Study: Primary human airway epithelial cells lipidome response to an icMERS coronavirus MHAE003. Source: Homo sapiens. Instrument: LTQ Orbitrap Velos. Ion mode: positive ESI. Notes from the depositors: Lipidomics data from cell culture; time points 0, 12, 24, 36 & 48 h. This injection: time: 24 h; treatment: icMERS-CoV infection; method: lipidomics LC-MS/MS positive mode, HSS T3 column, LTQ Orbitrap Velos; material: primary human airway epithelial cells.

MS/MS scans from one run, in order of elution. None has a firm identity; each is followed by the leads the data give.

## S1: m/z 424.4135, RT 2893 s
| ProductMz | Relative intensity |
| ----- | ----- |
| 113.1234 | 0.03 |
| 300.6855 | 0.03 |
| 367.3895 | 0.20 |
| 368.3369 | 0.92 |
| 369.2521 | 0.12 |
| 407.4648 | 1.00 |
Best ion formula, uncertain: C27H54NO2+. This scan alone may not settle the call. Much of the strong signal is not assigned to this ion.

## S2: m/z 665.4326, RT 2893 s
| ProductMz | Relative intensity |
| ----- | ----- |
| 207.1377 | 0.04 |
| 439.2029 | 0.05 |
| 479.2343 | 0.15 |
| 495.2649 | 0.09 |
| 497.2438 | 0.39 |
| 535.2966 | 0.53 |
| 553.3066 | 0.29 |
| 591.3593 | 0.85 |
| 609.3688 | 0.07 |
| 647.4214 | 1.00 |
Precursor loses H2O to 647.4214. Formula candidates: C41H62O5P+ (98% of fragment height); C31H61N4O11+ (98% of fragment height).

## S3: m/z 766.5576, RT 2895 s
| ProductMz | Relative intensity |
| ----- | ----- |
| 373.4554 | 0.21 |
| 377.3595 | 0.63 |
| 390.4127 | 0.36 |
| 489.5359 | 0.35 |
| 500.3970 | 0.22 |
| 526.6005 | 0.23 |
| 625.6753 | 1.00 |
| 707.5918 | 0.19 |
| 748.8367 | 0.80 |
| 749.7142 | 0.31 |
Best ion formula, uncertain: C40H81NO10P+. Much of the strong signal is not assigned to this ion.

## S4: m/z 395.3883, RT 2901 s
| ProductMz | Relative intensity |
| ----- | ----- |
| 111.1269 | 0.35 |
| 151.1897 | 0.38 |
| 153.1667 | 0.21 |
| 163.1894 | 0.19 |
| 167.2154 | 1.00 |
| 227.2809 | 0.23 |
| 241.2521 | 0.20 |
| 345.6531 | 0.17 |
Ion formula C26H51O2+; adduct and structure open. This scan alone may not settle the call. Much of the strong signal is not assigned to this ion.

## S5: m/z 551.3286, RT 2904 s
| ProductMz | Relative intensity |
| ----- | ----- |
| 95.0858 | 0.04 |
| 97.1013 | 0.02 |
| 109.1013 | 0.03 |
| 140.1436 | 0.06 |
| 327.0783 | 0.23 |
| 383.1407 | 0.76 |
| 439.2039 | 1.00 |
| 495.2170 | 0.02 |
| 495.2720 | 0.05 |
[M+H]+ of C34H47O4P; a weak lead is bis(2,4-ditert-butylphenyl) phenyl phosphate, CC(C)(C)c1ccc(OP(=O)(Oc2ccccc2)Oc2ccc(C(C)(C)C)cc2C(C)(C)C)c(C(C)(C)C)c1 or something close to it. Likely class: Organic phosphoric acids and derivatives. (p = 0.52).
Chance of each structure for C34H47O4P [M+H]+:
bis(2,4-ditert-butylphenyl) phenyl phosphate, CC(C)(C)c1ccc(OP(=O)(Oc2ccccc2)Oc2ccc(C(C)(C)C)cc2C(C)(C)C)c(C(C)(C)C)c1 (0.33)
something else (0.67)

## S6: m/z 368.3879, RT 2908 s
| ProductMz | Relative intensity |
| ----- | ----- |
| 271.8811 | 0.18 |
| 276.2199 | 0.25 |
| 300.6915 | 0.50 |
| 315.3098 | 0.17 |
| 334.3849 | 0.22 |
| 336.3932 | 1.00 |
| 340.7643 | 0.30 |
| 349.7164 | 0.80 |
Best ion formula, uncertain: C24H50NO+. Much of the strong signal is not assigned to this ion.

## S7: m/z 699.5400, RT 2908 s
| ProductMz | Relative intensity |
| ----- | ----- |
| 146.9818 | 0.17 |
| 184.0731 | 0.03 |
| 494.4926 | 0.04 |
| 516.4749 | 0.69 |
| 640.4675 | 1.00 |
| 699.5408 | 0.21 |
Precursor loses C3H9N to 640.4675. C37H77N2NaO6P+; most likely C37H77N2O6P as [M+Na]+. No structure assigned. (p = 0.96)

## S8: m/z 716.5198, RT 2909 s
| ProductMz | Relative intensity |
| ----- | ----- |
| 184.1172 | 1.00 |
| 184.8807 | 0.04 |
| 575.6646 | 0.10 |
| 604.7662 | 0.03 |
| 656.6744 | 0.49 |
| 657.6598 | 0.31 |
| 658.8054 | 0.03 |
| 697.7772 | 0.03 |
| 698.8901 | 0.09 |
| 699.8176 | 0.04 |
Best ion formula, uncertain: C39H75NO8P+. This scan alone may not settle the call. Much of the strong signal is not assigned to this ion.

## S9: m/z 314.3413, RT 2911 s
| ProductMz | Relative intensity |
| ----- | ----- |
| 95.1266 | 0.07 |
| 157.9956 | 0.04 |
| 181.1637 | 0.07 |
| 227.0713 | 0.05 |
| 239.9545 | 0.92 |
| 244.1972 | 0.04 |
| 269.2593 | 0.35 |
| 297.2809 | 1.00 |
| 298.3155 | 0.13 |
Best ion formula, uncertain: C20H44NO+. Much of the strong signal is not assigned to this ion.

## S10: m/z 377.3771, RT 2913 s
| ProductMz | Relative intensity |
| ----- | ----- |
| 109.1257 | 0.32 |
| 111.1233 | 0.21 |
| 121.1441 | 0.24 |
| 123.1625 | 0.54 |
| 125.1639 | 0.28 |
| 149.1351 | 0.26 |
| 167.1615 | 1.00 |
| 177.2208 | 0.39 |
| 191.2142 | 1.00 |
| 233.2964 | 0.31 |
Best ion formula, uncertain: C26H49O+. This scan alone may not settle the call. Much of the strong signal is not assigned to this ion.

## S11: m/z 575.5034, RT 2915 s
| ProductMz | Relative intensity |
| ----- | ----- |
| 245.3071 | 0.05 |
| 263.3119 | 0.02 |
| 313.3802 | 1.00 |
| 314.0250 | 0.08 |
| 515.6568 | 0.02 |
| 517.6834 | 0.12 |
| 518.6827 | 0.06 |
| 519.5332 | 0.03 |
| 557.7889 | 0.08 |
Ion formula C37H67O4+; adduct and structure open. This scan alone may not settle the call. Much of the strong signal is not assigned to this ion.

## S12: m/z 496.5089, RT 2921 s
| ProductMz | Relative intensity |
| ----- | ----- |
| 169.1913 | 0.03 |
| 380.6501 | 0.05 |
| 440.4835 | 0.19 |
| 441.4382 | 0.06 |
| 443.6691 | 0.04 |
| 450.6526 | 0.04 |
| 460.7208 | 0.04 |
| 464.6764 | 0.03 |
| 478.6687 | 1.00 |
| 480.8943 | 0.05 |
Best ion formula, uncertain: C32H66NO2+. This scan alone may not settle the call.

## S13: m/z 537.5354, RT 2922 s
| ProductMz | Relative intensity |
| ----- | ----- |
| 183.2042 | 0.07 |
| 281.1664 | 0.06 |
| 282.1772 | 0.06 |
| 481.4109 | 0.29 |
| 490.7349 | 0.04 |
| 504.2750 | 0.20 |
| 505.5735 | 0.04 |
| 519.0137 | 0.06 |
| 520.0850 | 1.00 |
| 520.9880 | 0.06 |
Best ion formula, uncertain: C34H69N2O2+. This scan alone may not settle the call.

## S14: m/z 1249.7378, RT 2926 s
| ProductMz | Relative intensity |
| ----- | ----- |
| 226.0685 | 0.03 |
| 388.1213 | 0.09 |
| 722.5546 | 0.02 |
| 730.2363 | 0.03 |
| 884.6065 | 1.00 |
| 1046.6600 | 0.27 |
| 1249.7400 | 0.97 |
Precursor loses C8H13NO5 to 1046.6600. [M+Na]+ of C60H110N2O23; a weak lead is CCCCCCCCCCCCCC=CC(O)C(COC1OC(CO)C(OC2OC(CO)C(OC3OC(CO)C(O)C(O)C3NC(C)=O)C(OC3OC(CO)C(O)C(O)C3O)C2O)C(O)C1O)NC(=O)CCCCCCCCCCCCCCC or something close to it. Likely class: Sphingolipids. (p = 0.52)

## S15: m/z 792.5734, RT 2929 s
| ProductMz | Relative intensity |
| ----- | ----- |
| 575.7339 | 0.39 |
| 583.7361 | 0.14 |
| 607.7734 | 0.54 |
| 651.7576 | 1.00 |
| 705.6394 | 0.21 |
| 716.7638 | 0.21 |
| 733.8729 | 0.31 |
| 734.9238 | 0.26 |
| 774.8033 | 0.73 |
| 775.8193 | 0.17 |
Best ion formula, uncertain: C42H83NO10P+. Much of the strong signal is not assigned to this ion.

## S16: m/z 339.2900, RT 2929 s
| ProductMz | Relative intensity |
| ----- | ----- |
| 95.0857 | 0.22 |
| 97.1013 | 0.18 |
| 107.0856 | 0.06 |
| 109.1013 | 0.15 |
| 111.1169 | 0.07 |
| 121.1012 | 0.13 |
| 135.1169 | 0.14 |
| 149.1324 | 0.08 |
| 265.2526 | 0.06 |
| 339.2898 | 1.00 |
C21H39O3+; most likely C21H40O4 as [M+H-H2O]+. No structure assigned. (p = 0.84)

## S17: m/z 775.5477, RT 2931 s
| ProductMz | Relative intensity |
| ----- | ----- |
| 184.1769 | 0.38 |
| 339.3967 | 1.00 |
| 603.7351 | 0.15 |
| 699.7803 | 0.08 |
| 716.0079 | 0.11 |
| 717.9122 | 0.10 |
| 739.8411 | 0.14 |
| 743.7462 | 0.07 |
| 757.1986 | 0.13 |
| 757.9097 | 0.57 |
Best ion formula, uncertain: C42H80O10P+. This scan alone may not settle the call.

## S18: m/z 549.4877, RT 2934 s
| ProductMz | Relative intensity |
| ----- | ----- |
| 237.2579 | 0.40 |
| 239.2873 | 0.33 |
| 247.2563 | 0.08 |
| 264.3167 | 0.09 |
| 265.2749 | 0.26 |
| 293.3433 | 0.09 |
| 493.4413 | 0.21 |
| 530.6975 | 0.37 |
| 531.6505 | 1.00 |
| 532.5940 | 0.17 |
Ion formula C35H65O4+; adduct and structure open. This scan alone may not settle the call.

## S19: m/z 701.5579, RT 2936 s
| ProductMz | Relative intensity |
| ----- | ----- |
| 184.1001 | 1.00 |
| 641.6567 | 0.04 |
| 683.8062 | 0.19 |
A weak lead: SM 34:2;O2, C39H77N2O6P, [M+H]+. This scan alone may not settle the call. (p = 0.69)

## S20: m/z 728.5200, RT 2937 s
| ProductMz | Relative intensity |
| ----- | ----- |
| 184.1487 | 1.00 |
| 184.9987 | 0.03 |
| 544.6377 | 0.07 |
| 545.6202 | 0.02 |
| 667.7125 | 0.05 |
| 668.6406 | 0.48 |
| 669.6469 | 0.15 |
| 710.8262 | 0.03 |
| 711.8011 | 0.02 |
Best ion formula, uncertain: C40H75NO8P+. Much of the strong signal is not assigned to this ion.

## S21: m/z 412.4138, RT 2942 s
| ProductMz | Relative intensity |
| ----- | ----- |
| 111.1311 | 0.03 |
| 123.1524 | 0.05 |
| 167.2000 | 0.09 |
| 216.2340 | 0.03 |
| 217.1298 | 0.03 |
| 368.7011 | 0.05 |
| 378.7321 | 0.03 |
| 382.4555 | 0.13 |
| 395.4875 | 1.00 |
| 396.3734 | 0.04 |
Best ion formula, uncertain: C26H54NO2+. Much of the strong signal is not assigned to this ion.

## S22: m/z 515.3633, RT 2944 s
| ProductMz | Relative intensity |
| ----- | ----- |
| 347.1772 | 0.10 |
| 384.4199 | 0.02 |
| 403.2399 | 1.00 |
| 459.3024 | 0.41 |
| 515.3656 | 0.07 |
Precursor loses C4H8 to 459.3024. [M+H]+ of C32H51O3P; a weak lead is Irgafos 38, CCOP(Oc1c(C)cc(C(C)(C)C)cc1C(C)(C)C)Oc1c(C)cc(C(C)(C)C)cc1C(C)(C)C or something close to it. Likely class: Benzene and substituted derivatives. (p = 0.52).
Chance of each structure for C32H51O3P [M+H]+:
Irgafos 38, CCOP(Oc1c(C)cc(C(C)(C)C)cc1C(C)(C)C)Oc1c(C)cc(C(C)(C)C)cc1C(C)(C)C (0.21)
CCCCOP(Oc1ccc(C(C)(C)C)cc1C(C)(C)C)Oc1ccc(C(C)(C)C)cc1C(C)(C)C (in silico) (0.07)
tert-butyl bis(2,4-ditert-butylphenyl) phosphite, CC(C)(C)OP(Oc1ccc(C(C)(C)C)cc1C(C)(C)C)Oc1ccc(C(C)(C)C)cc1C(C)(C)C (0.07)
something else (0.65)

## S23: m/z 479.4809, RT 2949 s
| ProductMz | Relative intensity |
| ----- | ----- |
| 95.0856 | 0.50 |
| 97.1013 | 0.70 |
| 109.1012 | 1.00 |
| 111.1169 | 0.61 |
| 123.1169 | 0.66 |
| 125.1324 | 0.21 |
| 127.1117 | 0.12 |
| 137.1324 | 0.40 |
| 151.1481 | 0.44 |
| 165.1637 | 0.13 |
A weak lead: FA 32:1, C32H62O2, [M+H]+. This scan alone may not settle the call. (p = 0.60)

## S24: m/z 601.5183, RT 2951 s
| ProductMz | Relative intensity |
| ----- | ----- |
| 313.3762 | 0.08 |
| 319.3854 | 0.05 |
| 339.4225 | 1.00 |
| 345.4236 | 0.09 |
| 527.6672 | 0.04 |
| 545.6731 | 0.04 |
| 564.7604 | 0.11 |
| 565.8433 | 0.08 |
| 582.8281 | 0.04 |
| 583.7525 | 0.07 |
Ion formula C39H69O4+; adduct and structure open. This scan alone may not settle the call.

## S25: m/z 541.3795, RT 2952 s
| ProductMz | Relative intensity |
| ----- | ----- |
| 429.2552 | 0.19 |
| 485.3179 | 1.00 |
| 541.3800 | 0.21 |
Precursor loses C4H8 to 485.3179. Best ion formula, uncertain: C34H54O3P+. (p = 0.52)

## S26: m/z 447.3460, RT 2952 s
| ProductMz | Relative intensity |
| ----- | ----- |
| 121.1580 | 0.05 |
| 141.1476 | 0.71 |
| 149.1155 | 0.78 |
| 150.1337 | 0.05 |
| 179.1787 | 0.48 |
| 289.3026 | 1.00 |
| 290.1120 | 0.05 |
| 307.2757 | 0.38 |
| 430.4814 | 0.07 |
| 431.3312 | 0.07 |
Best ion formula, uncertain: C28H47O4+. Much of the strong signal is not assigned to this ion.

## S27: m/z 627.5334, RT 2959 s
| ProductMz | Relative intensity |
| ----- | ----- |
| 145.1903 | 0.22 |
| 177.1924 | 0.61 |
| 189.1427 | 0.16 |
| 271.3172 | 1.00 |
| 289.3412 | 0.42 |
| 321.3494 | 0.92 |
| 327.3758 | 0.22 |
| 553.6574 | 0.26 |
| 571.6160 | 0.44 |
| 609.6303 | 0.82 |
Ion formula C41H71O4+; adduct and structure open. This scan alone may not settle the call.

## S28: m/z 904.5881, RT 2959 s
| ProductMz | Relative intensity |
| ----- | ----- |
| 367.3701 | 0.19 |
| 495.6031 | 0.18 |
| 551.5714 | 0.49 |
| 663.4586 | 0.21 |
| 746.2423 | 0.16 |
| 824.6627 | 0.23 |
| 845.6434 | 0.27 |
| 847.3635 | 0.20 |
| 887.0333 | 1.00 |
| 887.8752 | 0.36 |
Best ion formula, uncertain: C47H87NO13P+. Much of the strong signal is not assigned to this ion.

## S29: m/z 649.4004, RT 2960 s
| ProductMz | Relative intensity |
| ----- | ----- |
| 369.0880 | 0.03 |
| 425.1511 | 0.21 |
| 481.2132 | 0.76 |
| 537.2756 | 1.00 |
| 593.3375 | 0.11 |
Precursor loses C4H8 to 593.3375. Formula candidates: C40H58O5P+ (100% of fragment height).

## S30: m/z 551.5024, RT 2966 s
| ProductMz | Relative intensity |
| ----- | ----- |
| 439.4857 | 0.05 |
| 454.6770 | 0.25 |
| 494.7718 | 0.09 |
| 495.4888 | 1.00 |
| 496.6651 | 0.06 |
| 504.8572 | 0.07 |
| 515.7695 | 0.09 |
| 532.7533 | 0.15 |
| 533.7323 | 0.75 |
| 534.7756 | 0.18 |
Ion formula C35H67O4+; adduct and structure open. This scan alone may not settle the call.

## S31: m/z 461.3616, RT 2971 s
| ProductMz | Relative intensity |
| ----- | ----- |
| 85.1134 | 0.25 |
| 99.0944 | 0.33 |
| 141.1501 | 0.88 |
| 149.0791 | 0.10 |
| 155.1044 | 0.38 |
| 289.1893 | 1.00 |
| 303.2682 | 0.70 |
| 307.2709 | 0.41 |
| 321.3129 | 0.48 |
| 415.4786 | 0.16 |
Ion formula C29H49O4+; adduct and structure open. This scan alone may not settle the call. Much of the strong signal is not assigned to this ion.

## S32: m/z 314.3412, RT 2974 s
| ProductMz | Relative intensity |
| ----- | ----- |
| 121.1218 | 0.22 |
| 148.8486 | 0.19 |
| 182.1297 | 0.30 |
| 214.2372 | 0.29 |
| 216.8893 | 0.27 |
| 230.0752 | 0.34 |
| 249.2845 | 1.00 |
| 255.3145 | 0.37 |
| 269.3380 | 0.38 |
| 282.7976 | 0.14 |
Best ion formula, uncertain: C20H44NO+. Much of the strong signal is not assigned to this ion.

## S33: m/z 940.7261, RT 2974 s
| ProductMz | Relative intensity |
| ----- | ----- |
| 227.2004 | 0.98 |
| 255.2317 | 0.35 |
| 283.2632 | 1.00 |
[M+NH4]+ of C50H98O14; a weak lead is CCCCCCCCCCCCCCCC(=O)OCCOCCOCCOCCOCCOCCOCCOCCOCCOCCOCCOC(=O)CCCCCCCCCCC or something close to it. Likely class: Glycerolipids. (p = 0.63).
Chance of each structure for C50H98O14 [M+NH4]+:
CCCCCCCCCCCCCCCC(=O)OCCOCCOCCOCCOCCOCCOCCOCCOCCOCCOCCOC(=O)CCCCCCCCCCC (0.63)
something else (0.37)

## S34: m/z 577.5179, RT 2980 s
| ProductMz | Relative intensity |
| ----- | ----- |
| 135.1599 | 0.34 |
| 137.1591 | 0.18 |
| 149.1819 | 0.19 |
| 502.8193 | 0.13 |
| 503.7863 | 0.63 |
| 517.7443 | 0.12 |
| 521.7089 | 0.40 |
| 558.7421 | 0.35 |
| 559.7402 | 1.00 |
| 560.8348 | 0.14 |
Ion formula C37H69O4+; adduct and structure open. This scan alone may not settle the call.
